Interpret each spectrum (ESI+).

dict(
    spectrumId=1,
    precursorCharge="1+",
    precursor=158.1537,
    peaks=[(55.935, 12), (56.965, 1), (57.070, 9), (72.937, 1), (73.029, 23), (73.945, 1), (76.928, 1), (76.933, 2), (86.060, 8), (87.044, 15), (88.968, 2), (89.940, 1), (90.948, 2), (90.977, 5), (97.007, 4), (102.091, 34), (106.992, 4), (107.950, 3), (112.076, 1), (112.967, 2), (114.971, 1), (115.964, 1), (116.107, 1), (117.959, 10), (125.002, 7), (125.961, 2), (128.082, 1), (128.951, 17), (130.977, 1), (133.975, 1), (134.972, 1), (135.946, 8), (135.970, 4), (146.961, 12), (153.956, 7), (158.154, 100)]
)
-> Ion C9H20NO+, likely [M+H]+ of C9H19NO; structure open. Retention 383 s.

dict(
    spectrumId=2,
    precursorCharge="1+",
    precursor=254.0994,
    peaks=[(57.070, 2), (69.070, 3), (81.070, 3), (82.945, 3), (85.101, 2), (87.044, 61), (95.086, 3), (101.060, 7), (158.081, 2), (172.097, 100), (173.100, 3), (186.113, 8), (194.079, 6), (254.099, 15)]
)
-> Tentatively 2-[acetyl(2-acetyloxyethyl)amino]ethyl acetate, CC(=O)OCCN(CCOC(C)=O)C(C)=O (C10H17NO5, [M+Na]+). Likely class: Carboxylic acids and derivatives. (p = 0.65). Retention 384 s.
Chance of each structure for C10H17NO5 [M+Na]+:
  2-[acetyl(2-acetyloxyethyl)amino]ethyl acetate, CC(=O)OCCN(CCOC(C)=O)C(C)=O (0.65)
  something else (0.35)
Peaks:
  87.044 C4H7O2+ (C6H10NNaO3 lost)
  101.060 C5H9O2+ (C5H8NNaO3 lost)
  172.097 C8H14NO3+ (C2H3NaO2 lost)
  186.113 C9H16NO3+ (CHNaO2 lost)
  194.079 C8H13NNaO3+ (C2H4O2 lost)
  254.099 precursor

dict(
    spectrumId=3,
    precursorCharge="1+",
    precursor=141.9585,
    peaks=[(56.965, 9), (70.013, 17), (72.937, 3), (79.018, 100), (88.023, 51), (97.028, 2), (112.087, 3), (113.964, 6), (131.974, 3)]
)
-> Likely inorganic or metal-containing ion. A better scan would help confirm this. (p = 0.78). Retention 385 s.

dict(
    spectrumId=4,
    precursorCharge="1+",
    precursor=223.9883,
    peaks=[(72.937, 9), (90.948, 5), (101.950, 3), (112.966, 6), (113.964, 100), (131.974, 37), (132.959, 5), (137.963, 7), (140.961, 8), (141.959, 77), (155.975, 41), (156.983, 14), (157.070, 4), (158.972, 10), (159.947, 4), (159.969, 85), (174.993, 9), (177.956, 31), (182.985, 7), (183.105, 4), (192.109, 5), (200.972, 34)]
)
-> Likely inorganic or metal-containing ion. (p = 0.80). Retention 387 s.

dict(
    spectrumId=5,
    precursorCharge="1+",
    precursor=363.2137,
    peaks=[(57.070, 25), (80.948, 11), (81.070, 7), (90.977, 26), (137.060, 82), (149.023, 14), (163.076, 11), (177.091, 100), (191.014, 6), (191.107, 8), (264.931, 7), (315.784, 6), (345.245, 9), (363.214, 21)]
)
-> Best ion formula, uncertain: C19H32NaO5+. Another ion of the same compound would help confirm this. (p = 0.83). Retention 387 s.
Peaks:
  57.070 C4H9+
  81.070 C6H9+
  137.060 C8H9O2+
  149.023 C8H5O3+
  163.076 C10H11O2+
  177.091 C11H13O2+ (C8H19NaO3 lost)
  191.107 C12H15O2+ (C7H17NaO3 lost)
  363.214 precursor

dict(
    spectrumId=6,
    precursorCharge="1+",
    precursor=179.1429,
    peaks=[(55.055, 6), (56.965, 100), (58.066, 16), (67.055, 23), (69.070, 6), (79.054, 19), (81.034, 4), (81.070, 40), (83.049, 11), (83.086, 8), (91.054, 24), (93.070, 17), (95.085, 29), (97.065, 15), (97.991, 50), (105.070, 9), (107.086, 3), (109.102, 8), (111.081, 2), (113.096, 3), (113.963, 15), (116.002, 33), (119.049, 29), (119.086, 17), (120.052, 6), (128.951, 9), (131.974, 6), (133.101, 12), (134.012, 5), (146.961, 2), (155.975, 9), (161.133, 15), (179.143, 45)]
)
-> Ion formula C12H19O+; adduct and structure open. Retention 388 s.

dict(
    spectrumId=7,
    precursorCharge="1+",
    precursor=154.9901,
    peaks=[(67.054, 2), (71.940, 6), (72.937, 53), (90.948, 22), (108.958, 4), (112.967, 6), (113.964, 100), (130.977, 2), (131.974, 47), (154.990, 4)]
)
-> Likely inorganic or metal-containing ion. (p = 0.80). Retention 389 s.

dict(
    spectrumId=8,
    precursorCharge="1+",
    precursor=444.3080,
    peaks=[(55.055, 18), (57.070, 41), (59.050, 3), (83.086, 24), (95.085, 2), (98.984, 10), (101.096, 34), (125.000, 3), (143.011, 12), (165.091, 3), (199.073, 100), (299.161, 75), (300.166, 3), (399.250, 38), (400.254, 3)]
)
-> Ion C20H47NO7P+, likely [M+NH4]+ of C20H43O7P; structure open. Likely class: Organic phosphoric acids and derivatives. (p = 0.88). Retention 390 s.
Peaks:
  55.055 C4H7+
  57.070 C4H9+
  83.086 C6H11+
  98.984 H4O4P+
  101.096 C6H13O+
  143.011 C2H8O5P+
  199.073 C6H16O5P+
  299.161 C12H28O6P+ (C8H19NO lost)
  399.250 C18H40O7P+ (C2H7N lost)

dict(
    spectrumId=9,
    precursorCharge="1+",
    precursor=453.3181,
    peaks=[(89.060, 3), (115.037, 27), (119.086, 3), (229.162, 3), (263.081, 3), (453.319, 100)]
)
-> Best ion formula, uncertain: C24H46NaO6+. (p = 0.55). Retention 391 s.
Chance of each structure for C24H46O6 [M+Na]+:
  Sorbitan stearate, CCCCCCCCCCCCCCCCCC(=O)OCC(O)C1OCC(O)C1O (0.27)
  something else (0.73)
Peaks:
  115.037 C3H8NaO3+
  119.086 C9H11+
  453.319 precursor

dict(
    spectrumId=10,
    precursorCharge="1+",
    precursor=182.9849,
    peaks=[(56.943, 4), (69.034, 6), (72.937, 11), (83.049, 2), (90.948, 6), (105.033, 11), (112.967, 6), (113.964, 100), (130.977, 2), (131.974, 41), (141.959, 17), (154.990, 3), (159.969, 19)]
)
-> Likely inorganic or metal-containing ion. (p = 0.80). Retention 391 s.

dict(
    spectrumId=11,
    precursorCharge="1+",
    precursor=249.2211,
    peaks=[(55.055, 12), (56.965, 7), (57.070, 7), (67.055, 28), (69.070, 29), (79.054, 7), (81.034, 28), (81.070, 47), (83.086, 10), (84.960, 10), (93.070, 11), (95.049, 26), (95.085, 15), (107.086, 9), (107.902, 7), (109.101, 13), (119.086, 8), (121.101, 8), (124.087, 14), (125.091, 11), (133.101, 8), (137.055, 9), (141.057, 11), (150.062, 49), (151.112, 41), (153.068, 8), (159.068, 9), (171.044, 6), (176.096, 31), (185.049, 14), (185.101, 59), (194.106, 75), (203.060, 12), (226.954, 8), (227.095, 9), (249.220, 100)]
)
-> Ion formula C17H29O+; adduct and structure open. Retention 392 s.

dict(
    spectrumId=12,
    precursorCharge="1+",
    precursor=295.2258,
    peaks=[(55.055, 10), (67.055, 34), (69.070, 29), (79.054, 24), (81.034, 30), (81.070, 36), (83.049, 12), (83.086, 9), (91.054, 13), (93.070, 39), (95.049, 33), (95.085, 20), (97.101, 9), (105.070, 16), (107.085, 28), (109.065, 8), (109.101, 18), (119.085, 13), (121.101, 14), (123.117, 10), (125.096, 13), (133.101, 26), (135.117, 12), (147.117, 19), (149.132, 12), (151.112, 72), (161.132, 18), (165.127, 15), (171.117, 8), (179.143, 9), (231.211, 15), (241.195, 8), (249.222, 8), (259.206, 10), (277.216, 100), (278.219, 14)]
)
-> Ion C18H31O3+, likely [M+H]+ of C18H30O3; structure open. Likely class: Fatty Acyls. (p = 0.99). Retention 393 s.
Peaks:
  55.055 C4H7+
  67.055 C5H7+
  69.070 C5H9+
  79.054 C6H7+
  81.034 C5H5O+
  81.070 C6H9+
  83.049 C5H7O+
  83.086 C6H11+
  91.054 C7H7+
  93.070 C7H9+
  95.049 C6H7O+
  95.085 C7H11+
  97.101 C7H13+ (C11H18O3 lost)
  105.070 C8H9+ (C10H22O3 lost)
  107.085 C8H11+ (C10H20O3 lost)
  109.065 C7H9O+ (C11H22O2 lost)
  109.101 C8H13+ (C10H18O3 lost)
  119.085 C9H11+ (C9H20O3 lost)
  121.101 C9H13+ (C9H18O3 lost)
  123.117 C9H15+ (C9H16O3 lost)
  125.096 C8H13O+ (C10H18O2 lost)
  133.101 C10H13+ (C8H18O3 lost)
  135.117 C10H15+ (C8H16O3 lost)
  147.117 C11H15+ (C7H16O3 lost)
  149.132 C11H17+ (C7H14O3 lost)
  151.112 C10H15O+ (C8H16O2 lost)
  161.132 C12H17+ (C6H14O3 lost)
  165.127 C11H17O+ (C7H14O2 lost)
  179.143 C12H19O+ (C6H12O2 lost)
  231.211 C17H27+ (CH2O2 + H2O lost)
  241.195 C18H25+ (3 H2O lost)
  249.222 C17H29O+ (CH2O2 lost)
  259.206 C18H27O+ (2 H2O lost)
  277.216 C18H29O2+ (H2O lost)

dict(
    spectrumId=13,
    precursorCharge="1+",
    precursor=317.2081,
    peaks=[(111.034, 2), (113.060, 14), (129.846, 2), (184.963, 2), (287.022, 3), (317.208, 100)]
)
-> Ion C18H30NaO3+, likely [M+Na]+ of C18H30O3; structure open. Another ion of the same compound would help confirm this. (p = 0.70). Retention 393 s.
Peaks:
  113.060 C6H9O2+
  317.208 precursor

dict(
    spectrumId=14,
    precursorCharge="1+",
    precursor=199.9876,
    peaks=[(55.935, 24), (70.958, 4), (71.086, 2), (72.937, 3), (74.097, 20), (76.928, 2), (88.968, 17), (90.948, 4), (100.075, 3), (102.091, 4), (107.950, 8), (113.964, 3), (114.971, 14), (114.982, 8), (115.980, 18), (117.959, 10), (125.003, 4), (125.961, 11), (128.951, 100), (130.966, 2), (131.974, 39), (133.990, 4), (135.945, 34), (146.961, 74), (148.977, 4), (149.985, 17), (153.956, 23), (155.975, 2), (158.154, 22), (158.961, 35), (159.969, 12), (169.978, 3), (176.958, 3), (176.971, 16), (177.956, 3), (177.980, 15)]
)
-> Likely inorganic or metal-containing ion. (p = 0.80). Retention 394 s.

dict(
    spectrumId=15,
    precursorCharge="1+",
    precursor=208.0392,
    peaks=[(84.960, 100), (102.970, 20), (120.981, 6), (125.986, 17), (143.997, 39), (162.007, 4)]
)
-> Reads as calcium adduct ion (CaC7H10N3O2+). (p = 0.80). Retention 395 s.

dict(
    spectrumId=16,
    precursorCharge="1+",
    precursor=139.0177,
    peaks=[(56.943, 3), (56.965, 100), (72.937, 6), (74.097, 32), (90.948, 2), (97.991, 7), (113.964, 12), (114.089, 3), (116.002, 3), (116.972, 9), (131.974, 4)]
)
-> Likely inorganic or metal-containing ion. (p = 0.80). Retention 395 s.

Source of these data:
Source: Mus musculus
MS platform: Q Exactive
Preparation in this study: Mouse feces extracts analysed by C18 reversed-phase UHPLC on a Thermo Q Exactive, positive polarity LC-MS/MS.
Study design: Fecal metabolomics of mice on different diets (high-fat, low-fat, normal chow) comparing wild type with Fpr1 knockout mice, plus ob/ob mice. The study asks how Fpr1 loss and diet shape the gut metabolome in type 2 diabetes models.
Run details: medium: high-fat diet; genotype: wild type; material: feces
Project: SEED - Fpr1
